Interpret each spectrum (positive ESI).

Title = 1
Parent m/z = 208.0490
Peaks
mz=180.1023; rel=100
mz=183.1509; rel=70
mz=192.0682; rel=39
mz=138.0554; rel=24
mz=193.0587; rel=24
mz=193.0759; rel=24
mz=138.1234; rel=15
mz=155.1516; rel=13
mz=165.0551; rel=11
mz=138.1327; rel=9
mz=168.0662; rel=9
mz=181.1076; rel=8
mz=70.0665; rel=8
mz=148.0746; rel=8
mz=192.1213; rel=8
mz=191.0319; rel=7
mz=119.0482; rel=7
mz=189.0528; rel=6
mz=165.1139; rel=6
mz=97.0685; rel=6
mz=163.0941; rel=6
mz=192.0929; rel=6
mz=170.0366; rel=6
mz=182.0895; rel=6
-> By mass alone: 138.0554 C7H8NO2+. Elutes at 158 s.

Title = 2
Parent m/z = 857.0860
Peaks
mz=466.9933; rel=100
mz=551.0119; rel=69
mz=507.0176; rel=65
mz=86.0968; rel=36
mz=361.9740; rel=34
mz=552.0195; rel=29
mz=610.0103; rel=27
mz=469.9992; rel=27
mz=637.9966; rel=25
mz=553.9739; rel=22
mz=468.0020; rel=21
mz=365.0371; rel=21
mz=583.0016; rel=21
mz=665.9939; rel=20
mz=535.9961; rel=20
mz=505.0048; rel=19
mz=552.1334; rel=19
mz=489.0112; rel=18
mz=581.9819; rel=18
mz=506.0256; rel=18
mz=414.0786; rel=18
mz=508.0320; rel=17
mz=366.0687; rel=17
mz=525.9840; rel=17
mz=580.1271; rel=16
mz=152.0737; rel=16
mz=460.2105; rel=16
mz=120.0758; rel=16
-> By mass alone: 86.0968 C5H12N+. Possible markers: 86.0968 (leucine or isoleucine immonium). Elutes at 158 s.

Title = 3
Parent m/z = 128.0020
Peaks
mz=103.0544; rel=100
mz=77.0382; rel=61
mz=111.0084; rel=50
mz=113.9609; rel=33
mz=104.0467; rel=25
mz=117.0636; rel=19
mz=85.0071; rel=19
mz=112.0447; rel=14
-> By mass alone: 77.0382 C6H5+. Elutes at 158 s.

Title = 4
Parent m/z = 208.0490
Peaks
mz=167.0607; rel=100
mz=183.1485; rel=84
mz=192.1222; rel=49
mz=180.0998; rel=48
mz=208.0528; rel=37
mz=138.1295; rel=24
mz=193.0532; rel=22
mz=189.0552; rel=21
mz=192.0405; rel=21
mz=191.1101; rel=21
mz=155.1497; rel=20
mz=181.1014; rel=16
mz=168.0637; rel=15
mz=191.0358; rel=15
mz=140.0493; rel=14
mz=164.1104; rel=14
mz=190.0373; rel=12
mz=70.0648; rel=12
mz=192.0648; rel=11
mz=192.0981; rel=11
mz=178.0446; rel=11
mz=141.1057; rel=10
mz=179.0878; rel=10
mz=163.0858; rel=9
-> Precursor loses H2O to 190.0373. By mass alone: 70.0648 C4H8N+. Elutes at 159 s.

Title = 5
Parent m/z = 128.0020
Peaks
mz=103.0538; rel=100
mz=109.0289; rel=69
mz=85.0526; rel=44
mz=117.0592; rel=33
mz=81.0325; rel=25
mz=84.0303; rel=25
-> Unassigned. Elutes at 159 s.

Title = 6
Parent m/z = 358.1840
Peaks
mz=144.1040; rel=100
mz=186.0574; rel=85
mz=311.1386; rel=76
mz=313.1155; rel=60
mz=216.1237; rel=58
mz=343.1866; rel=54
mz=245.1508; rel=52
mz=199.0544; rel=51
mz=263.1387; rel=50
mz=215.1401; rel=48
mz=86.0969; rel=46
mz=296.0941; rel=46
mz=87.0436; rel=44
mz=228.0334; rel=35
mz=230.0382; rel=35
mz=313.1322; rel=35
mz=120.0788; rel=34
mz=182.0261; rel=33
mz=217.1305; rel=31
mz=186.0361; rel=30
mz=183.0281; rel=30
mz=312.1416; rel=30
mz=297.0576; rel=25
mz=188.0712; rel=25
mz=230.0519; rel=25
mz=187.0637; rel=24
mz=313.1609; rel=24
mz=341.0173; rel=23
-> By mass alone: 87.0436 C4H7O2+, 86.0969 C5H12N+. Possible markers: 86.0969 (leucine or isoleucine immonium). Elutes at 160 s.

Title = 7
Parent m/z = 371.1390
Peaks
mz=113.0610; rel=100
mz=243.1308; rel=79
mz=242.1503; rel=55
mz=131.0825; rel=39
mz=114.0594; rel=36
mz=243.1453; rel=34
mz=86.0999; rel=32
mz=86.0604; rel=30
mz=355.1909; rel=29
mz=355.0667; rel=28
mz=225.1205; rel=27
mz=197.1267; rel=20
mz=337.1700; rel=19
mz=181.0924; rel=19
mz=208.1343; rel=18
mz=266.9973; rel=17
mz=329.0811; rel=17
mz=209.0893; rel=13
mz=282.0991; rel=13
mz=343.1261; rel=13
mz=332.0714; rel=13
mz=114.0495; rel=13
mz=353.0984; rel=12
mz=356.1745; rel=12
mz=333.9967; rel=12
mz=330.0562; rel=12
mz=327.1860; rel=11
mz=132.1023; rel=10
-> By mass alone: 132.1023 C6H14NO2+, 86.0604 C4H8NO+. Elutes at 162 s.

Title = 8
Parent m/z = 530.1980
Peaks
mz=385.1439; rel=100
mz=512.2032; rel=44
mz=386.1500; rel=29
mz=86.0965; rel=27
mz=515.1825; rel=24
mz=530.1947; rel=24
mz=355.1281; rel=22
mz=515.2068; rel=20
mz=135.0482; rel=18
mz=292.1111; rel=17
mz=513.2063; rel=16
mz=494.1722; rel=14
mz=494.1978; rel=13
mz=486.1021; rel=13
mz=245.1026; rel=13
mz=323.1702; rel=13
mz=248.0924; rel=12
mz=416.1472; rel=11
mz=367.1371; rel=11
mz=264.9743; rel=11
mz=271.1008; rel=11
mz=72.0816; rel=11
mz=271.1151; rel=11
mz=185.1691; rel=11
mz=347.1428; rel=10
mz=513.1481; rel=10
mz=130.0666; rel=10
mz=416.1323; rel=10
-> Best ion formula, uncertain: C26H32N3O7S+. Confidence 0.57. Elutes at 167 s.
Candidates for C26H31N3O7S [M+H]+, with the chance of each: O=S1(=O)NCC(O)CN(Cc2cc(-c3ccccc3)no2)CC2(COc3ccccc31)CC(O)C(O)C2 19% | none of these 81%
Peaks: 530.1947: precursor | 416.1472: C20H22N3O7+ | 416.1323: C25H22NO3S+ | 367.1371: C22H23O3S+ | 347.1428: C18H23N2O3S+ | 292.1111: C14H18N3O2S+ | 271.1151: C17H19OS+ | 271.1008: C13H19O4S+ | 248.0924: C13H14NO4+ | 245.1026: C11H17O6+ | 135.0482: C5H11O2S+ | 86.0965: C5H12N+ | 72.0816: C4H10N+

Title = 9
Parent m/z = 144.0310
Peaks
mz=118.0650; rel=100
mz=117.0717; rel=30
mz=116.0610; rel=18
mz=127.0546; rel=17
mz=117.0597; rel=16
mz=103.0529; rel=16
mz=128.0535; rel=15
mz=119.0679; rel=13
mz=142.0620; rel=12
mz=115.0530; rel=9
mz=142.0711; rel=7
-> Unknown. Elutes at 167 s.

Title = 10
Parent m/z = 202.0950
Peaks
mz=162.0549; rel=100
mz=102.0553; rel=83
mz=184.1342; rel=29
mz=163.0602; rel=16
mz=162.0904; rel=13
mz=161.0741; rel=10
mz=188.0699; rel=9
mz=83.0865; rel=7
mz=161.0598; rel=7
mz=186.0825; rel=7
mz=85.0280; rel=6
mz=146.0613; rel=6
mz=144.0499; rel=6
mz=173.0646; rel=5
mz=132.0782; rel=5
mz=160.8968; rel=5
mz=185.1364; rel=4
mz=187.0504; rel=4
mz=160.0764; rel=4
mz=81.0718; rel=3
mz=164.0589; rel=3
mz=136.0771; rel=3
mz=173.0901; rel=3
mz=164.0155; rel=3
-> Unassigned. Elutes at 168 s.

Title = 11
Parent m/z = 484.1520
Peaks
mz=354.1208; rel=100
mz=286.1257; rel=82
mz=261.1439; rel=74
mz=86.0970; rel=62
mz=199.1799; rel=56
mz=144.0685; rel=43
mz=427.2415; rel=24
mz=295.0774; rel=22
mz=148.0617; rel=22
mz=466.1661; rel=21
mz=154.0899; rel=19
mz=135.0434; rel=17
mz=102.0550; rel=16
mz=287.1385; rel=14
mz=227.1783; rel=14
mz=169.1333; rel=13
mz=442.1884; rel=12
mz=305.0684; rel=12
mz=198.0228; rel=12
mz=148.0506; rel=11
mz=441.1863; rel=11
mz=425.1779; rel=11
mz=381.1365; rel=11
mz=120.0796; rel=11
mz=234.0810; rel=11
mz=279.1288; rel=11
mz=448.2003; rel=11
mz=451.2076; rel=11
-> By mass alone: 102.0550 C4H8NO2+, 86.0970 C5H12N+. Possible markers: 86.0970 (leucine or isoleucine immonium). Elutes at 168 s.

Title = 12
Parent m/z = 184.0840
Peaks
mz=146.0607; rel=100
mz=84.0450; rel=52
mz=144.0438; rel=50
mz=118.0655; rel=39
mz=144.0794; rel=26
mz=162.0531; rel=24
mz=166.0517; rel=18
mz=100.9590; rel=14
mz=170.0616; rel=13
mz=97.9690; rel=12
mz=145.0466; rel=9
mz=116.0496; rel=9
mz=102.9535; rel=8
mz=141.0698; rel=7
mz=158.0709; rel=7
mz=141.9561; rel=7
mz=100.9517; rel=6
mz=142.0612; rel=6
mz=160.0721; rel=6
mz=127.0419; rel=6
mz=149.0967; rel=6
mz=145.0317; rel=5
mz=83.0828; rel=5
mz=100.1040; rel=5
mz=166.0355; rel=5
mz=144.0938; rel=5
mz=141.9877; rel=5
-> By mass alone: 142.0612 C5H8N3O2+, 118.0655 C8H8N+, 116.0496 C8H6N+. Elutes at 168 s.

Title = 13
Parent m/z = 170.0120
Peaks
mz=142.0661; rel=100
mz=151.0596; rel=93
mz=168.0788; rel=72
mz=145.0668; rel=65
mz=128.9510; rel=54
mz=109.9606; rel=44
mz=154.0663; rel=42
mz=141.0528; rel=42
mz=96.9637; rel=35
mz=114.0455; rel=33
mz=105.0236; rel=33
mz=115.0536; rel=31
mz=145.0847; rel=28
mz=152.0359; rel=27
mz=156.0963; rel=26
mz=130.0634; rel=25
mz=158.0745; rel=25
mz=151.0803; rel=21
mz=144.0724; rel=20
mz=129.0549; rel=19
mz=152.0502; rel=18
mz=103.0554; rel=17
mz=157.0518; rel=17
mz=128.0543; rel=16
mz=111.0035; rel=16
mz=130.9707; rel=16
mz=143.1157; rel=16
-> Not annotated. Elutes at 169 s.

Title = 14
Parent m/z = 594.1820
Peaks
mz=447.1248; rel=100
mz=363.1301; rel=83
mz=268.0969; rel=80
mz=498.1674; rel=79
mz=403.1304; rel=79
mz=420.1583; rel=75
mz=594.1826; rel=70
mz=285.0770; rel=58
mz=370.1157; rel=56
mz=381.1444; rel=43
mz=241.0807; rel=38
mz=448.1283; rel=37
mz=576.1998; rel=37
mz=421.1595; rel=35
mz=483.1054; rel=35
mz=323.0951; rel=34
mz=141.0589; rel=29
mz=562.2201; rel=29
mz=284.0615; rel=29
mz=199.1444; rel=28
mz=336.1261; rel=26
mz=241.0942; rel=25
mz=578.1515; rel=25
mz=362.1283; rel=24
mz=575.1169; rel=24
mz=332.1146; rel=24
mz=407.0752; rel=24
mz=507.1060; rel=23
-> Ion formula C27H32NO14+; adduct and structure open. This scan alone may not settle the call. Elutes at 171 s.

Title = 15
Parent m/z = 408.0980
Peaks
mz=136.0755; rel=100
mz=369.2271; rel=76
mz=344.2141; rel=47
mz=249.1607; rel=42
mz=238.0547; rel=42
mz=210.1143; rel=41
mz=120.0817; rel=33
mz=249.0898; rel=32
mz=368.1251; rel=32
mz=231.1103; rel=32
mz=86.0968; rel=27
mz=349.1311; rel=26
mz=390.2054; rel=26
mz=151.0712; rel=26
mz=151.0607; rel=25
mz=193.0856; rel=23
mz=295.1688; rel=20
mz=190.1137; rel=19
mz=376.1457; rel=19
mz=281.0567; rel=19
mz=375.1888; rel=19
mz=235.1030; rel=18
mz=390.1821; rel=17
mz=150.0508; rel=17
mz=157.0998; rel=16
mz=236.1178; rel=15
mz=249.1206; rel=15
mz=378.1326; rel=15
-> By mass alone: 120.0817 C8H10N+, 86.0968 C5H12N+. Possible markers: 120.0817 (phenylalanine immonium), 86.0968 (leucine or isoleucine immonium). Elutes at 171 s.

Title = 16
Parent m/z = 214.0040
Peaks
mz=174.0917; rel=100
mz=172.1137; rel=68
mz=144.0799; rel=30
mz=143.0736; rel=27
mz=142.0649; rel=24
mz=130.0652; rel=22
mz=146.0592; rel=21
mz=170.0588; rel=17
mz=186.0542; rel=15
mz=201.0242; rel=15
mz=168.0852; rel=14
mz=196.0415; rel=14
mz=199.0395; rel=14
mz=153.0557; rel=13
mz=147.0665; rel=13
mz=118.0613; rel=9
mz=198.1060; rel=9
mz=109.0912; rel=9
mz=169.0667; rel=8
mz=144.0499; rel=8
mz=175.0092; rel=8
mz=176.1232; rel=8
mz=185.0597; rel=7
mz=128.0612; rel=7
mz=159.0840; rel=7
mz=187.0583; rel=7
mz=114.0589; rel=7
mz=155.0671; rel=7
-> Unknown. Elutes at 172 s.

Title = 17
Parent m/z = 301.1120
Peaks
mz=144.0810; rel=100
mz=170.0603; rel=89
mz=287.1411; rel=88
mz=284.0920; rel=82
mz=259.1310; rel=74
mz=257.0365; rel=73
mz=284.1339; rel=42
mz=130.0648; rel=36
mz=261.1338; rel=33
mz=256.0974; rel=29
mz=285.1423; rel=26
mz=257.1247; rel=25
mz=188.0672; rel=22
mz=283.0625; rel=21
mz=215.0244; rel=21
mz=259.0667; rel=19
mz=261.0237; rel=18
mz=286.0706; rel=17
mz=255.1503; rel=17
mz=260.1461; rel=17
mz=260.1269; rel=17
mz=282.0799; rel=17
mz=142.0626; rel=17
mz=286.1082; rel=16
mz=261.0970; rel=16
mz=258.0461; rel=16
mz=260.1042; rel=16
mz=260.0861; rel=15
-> By mass alone: 144.0810 C10H10N+, 130.0648 C9H8N+. Possible markers: 130.0648 (indole methylene). Elutes at 174 s.

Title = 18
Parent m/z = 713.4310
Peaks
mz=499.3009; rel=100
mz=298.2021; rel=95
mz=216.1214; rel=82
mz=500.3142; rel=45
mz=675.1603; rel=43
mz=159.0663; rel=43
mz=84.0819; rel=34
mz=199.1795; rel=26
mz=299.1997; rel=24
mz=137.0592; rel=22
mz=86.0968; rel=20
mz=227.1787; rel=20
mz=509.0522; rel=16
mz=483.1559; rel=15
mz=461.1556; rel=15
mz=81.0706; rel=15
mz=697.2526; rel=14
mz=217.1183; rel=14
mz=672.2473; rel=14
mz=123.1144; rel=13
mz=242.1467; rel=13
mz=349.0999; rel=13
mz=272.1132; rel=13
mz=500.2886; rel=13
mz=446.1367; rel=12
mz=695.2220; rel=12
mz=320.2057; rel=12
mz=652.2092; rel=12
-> By mass alone: 86.0968 C5H12N+, 81.0706 C6H9+. Possible markers: 86.0968 (leucine or isoleucine immonium). Elutes at 175 s.

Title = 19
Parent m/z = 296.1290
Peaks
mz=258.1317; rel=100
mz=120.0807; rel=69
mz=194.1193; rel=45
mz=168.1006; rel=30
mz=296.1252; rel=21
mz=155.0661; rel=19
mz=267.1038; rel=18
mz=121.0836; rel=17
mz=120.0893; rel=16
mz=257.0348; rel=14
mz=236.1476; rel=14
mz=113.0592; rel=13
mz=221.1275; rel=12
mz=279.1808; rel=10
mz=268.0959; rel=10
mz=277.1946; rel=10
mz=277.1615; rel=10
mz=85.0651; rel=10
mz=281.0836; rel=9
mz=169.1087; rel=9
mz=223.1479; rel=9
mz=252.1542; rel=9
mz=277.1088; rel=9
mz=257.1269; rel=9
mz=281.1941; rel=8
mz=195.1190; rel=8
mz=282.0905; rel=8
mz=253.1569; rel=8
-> By mass alone: 169.1087 C7H13N4O+, 120.0807 C8H10N+, 85.0651 C5H9O+. Possible markers: 120.0807 (phenylalanine immonium). Elutes at 175 s.

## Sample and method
Source: Lecanicillium psalliotae
Instrument: Xevo TQ MS
This injection: strain: H35; medium: oats
Study: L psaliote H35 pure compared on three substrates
